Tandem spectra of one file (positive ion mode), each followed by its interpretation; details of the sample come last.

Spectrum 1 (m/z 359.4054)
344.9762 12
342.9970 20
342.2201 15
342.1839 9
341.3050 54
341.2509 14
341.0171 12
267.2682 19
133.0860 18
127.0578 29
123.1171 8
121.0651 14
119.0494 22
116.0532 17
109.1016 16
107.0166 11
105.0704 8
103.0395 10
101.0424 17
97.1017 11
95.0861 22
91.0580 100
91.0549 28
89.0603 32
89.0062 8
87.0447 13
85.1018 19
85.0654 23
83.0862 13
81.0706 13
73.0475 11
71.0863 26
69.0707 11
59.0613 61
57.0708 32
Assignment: Fragments with one fitting formula: 109.1016 C8H13+, 105.0704 C8H9+, 103.0395 C4H7O3+, 97.1017 C7H13+, 95.0861 C7H11+, 91.0549 C7H7+, 89.0603 C4H9O2+, 87.0447 C4H7O2+, 85.1018 C6H13+, 85.0654 C5H9O+, 83.0862 C6H11+, 81.0706 C6H9+, 71.0863 C5H11+, 69.0707 C5H9+, 59.0613 C2H7N2+. No formula scored well. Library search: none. Energy setting: 25.

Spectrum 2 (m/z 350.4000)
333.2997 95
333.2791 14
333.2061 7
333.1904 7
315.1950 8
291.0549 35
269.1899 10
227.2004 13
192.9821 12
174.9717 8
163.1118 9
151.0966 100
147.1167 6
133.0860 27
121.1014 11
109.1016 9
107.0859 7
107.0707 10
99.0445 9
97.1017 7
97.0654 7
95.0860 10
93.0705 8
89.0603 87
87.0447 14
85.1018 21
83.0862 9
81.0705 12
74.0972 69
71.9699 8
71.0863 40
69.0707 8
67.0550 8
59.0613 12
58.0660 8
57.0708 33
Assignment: Fragments with one fitting formula: 109.1016 C8H13+, 107.0859 C8H11+, 107.0707 C4H11O3+, 99.0445 C5H7O2+, 97.1017 C7H13+, 97.0654 C6H9O+, 95.0860 C7H11+, 93.0705 C7H9+, 89.0603 C4H9O2+, 87.0447 C4H7O2+, 85.1018 C6H13+, 83.0862 C6H11+, 81.0705 C6H9+, 74.0972 C4H12N+, 71.0863 C5H11+, 69.0707 C5H9+, 67.0550 C5H7+. No formula scored well. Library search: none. Energy setting: 25.

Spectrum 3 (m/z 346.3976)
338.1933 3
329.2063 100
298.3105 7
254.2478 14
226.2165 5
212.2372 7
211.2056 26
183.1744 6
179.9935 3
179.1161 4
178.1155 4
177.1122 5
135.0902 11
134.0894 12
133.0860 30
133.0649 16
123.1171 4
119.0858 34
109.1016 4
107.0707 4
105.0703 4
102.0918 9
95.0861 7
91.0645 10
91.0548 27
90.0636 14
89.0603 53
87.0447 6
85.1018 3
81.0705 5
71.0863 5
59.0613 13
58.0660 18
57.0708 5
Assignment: Fragments with one fitting formula: 102.0918 C5H12NO+, 95.0861 C7H11+, 91.0548 C7H7+, 89.0603 C4H9O2+, 87.0447 C4H7O2+, 81.0705 C6H9+, 71.0863 C5H11+, 59.0613 C2H7N2+. No formula scored well. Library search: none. Energy setting: 25.

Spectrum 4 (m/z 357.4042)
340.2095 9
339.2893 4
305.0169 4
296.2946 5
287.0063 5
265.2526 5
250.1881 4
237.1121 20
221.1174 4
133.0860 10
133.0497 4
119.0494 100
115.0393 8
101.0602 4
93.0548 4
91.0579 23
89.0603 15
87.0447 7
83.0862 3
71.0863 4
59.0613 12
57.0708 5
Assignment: Fragments with one fitting formula: 89.0603 C4H9O2+, 87.0447 C4H7O2+, 59.0613 C2H7N2+. No formula scored well. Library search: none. Energy setting: 25.

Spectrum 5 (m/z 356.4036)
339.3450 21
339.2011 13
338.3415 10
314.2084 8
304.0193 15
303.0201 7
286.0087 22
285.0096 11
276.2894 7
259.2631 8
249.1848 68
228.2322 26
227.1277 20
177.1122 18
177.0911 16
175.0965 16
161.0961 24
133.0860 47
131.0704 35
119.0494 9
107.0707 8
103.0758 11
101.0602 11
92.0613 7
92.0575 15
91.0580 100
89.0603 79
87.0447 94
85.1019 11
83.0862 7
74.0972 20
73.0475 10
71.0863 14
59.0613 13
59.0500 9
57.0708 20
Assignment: Fragments with one fitting formula: 107.0707 C4H11O3+, 103.0758 C5H11O2+, 101.0602 C5H9O2+, 89.0603 C4H9O2+, 87.0447 C4H7O2+, 85.1019 C6H13+, 83.0862 C6H11+, 74.0972 C4H12N+, 71.0863 C5H11+, 59.0500 C3H7O+. No formula scored well. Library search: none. Energy setting: 25.

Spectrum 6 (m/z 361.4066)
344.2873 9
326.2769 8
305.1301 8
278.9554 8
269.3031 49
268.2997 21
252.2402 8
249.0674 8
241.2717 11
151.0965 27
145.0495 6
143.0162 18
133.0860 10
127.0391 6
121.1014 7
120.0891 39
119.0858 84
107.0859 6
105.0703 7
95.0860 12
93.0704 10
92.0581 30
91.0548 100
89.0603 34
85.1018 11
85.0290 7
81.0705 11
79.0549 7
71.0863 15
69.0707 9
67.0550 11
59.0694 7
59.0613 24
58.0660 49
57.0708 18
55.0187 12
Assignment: Fragments with one fitting formula: 107.0859 C8H11+, 105.0703 C8H9+, 95.0860 C7H11+, 93.0704 C7H9+, 91.0548 C7H7+, 89.0603 C4H9O2+, 85.1018 C6H13+, 85.0290 C4H5O2+, 81.0705 C6H9+, 79.0549 C6H7+, 71.0863 C5H11+, 69.0707 C5H9+, 67.0550 C5H7+, 59.0613 C2H7N2+. No formula scored well. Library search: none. Energy setting: 25.

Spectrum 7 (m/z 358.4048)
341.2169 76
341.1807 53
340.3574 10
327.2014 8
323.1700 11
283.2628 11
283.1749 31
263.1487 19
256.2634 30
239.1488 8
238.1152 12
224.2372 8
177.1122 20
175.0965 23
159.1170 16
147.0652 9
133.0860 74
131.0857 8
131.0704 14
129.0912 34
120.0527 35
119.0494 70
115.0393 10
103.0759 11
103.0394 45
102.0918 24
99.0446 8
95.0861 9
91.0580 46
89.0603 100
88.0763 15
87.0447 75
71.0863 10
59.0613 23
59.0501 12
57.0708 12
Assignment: Fragments with one fitting formula: 103.0759 C5H11O2+, 103.0394 C4H7O3+, 102.0918 C5H12NO+, 99.0446 C5H7O2+, 95.0861 C7H11+, 89.0603 C4H9O2+, 88.0763 C4H10NO+, 87.0447 C4H7O2+, 71.0863 C5H11+, 59.0613 C2H7N2+. No formula scored well. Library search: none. Energy setting: 25.

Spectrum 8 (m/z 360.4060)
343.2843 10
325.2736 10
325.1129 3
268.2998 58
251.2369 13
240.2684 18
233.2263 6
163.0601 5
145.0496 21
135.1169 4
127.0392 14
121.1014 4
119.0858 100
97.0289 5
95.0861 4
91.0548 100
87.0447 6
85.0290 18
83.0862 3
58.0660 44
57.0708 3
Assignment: Fragments with one fitting formula: 97.0289 C5H5O2+, 91.0548 C7H7+, 87.0447 C4H7O2+, 85.0290 C4H5O2+. No formula scored well. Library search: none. Energy setting: 25.

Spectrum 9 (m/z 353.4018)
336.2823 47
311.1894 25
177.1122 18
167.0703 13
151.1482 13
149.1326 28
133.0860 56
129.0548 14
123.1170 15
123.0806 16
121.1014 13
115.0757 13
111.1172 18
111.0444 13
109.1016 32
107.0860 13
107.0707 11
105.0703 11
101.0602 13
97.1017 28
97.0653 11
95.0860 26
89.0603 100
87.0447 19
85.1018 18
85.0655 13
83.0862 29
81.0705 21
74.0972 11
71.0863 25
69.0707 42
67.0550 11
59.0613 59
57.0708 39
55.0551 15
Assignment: Fragments with one fitting formula: 111.1172 C8H15+, 111.0444 C6H7O2+, 109.1016 C8H13+, 107.0860 C8H11+, 107.0707 C4H11O3+, 105.0703 C8H9+, 101.0602 C5H9O2+, 97.1017 C7H13+, 97.0653 C6H9O+, 95.0860 C7H11+, 89.0603 C4H9O2+, 87.0447 C4H7O2+, 85.1018 C6H13+, 85.0655 C5H9O+, 83.0862 C6H11+, 81.0705 C6H9+, 74.0972 C4H12N+, 71.0863 C5H11+, 69.0707 C5H9+, 67.0550 C5H7+, 59.0613 C2H7N2+. No formula scored well. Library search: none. Energy setting: 25.

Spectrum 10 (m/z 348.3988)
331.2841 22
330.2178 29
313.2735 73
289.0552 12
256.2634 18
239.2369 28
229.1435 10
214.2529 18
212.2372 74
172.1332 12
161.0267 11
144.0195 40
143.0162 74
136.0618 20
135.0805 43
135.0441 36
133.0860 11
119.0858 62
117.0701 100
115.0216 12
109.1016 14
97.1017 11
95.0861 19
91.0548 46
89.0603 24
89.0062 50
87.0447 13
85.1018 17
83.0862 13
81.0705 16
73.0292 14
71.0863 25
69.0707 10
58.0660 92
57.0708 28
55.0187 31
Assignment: Fragments with one fitting formula: 109.1016 C8H13+, 97.1017 C7H13+, 95.0861 C7H11+, 91.0548 C7H7+, 89.0603 C4H9O2+, 87.0447 C4H7O2+, 85.1018 C6H13+, 83.0862 C6H11+, 81.0705 C6H9+, 73.0292 C3H5O2+, 71.0863 C5H11+, 69.0707 C5H9+, 58.0660 C3H8N+. No formula scored well. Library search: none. Energy setting: 25.

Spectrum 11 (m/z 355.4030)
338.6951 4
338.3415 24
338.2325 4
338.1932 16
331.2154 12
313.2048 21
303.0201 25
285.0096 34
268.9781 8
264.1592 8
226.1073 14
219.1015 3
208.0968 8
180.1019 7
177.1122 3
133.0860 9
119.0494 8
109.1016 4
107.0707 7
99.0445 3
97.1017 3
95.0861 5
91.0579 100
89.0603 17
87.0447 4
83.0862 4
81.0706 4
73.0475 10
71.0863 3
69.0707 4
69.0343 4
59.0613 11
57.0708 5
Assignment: Fragments with one fitting formula: 107.0707 C4H11O3+, 95.0861 C7H11+, 89.0603 C4H9O2+, 59.0613 C2H7N2+. No formula scored well. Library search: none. Energy setting: 25.

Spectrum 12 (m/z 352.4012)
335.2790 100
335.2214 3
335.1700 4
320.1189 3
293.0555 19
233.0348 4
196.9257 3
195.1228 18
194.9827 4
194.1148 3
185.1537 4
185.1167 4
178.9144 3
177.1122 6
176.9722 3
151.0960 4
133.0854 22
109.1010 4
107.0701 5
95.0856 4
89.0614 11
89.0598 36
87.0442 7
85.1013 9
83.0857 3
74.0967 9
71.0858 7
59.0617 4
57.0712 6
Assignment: Fragments with one fitting formula: 74.0967 C4H12N+, 71.0858 C5H11+. No formula scored well. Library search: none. Energy setting: 25.

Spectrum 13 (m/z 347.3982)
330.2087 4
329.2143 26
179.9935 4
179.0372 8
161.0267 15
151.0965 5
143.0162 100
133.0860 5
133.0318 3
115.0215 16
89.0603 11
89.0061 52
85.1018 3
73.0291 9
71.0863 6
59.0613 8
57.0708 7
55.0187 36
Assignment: Fragments with one fitting formula: 89.0603 C4H9O2+, 73.0291 C3H5O2+, 71.0863 C5H11+, 59.0613 C2H7N2+. No formula scored well. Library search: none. Energy setting: 25.

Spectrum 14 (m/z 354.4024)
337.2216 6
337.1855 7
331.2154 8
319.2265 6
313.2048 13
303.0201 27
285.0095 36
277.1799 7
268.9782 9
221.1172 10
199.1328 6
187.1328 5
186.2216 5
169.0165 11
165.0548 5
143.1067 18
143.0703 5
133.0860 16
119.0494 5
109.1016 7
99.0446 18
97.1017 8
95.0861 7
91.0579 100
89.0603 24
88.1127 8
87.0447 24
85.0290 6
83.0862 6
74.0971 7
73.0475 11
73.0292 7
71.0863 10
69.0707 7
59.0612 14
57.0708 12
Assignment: Fragments with one fitting formula: 109.1016 C8H13+, 99.0446 C5H7O2+, 97.1017 C7H13+, 95.0861 C7H11+, 89.0603 C4H9O2+, 88.1127 C5H14N+, 87.0447 C4H7O2+, 85.0290 C4H5O2+, 83.0862 C6H11+, 74.0971 C4H12N+, 73.0292 C3H5O2+, 71.0863 C5H11+, 69.0707 C5H9+, 59.0612 C2H7N2+. No formula scored well. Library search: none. Energy setting: 25.

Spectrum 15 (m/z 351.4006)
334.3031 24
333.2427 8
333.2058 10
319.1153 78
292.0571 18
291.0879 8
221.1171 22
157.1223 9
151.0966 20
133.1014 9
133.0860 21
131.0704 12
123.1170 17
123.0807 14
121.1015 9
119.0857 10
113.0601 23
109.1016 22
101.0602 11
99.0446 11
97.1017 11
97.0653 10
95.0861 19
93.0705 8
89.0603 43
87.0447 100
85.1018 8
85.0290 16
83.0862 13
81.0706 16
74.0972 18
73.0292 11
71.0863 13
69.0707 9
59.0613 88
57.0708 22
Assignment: Fragments with one fitting formula: 113.0601 C6H9O2+, 109.1016 C8H13+, 101.0602 C5H9O2+, 99.0446 C5H7O2+, 97.1017 C7H13+, 97.0653 C6H9O+, 95.0861 C7H11+, 93.0705 C7H9+, 89.0603 C4H9O2+, 87.0447 C4H7O2+, 85.1018 C6H13+, 85.0290 C4H5O2+, 83.0862 C6H11+, 81.0706 C6H9+, 74.0972 C4H12N+, 73.0292 C3H5O2+, 71.0863 C5H11+, 69.0707 C5H9+, 59.0613 C2H7N2+. No formula scored well. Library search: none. Energy setting: 25.

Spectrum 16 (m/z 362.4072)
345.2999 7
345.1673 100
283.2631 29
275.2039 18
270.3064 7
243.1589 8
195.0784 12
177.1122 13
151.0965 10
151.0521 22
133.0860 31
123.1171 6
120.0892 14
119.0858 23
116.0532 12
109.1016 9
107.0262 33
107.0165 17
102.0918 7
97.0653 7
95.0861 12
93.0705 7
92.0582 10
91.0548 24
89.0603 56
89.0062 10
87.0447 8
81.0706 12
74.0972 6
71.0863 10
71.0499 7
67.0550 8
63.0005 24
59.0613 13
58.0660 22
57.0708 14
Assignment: Fragments with one fitting formula: 109.1016 C8H13+, 102.0918 C5H12NO+, 97.0653 C6H9O+, 95.0861 C7H11+, 93.0705 C7H9+, 91.0548 C7H7+, 89.0603 C4H9O2+, 87.0447 C4H7O2+, 81.0706 C6H9+, 74.0972 C4H12N+, 71.0863 C5H11+, 71.0499 C4H7O+, 67.0550 C5H7+. No formula scored well. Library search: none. Energy setting: 25.

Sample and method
Organism or sample type: Mus musculus
Instrument: Thermo Q Exactive Plus Orbitrap
Run details: treatment: vehicle (PBS); material: liver; time: 12 weeks; condition: PBS; sample source: Liver; chromatography: None (Direct infusion)
Data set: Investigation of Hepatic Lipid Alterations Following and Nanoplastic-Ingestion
